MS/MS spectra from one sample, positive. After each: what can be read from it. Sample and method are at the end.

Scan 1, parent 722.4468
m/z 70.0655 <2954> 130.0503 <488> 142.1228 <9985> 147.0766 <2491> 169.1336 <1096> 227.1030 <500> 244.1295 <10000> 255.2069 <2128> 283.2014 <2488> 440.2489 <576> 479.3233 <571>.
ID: Low-mass fragments fit 169.1336 C9H17N2O+, 147.0766 C5H11N2O3+, 142.1228 C8H16NO+, 70.0655 C4H8N+. Commonly read as 70.0655 (proline immonium), though other structures fit. tR 336 s.

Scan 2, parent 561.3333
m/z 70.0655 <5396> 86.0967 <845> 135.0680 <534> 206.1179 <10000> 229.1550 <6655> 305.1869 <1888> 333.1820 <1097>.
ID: Ranked ion formulas (unconfirmed): C34H45N2O5+ (96% of fragment height). The first would be C34H44N2O5 as [M+H]+. If C34H45N2O5+: assigned ions: 333.1820 C18H25N2O4+, 305.1869 C17H25N2O3+, 229.1550 C11H21N2O3+, 206.1179 C12H16NO2+, 86.0967 C5H12N+, 70.0655 C4H8N+. tR 358 s.

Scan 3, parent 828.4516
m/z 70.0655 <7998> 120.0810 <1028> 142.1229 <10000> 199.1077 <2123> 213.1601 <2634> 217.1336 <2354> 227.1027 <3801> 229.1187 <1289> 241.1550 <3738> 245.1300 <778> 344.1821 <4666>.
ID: Low-mass fragments fit 142.1229 C8H16NO+, 120.0810 C8H10N+, 70.0655 C4H8N+. Commonly read as 70.0655 (proline immonium), though other structures fit. tR 383 s.

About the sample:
Source given for the study: 818|Bacteroides thetaiotaomicron
Mass spectrometer: Q Exactive
This injection: extract: C18 SPE, methanol-water (1:1); medium: PSB; method: C18 reverse phase, positive mode, Q Exactive; time: 0 h; treatment: Buns extract
Title: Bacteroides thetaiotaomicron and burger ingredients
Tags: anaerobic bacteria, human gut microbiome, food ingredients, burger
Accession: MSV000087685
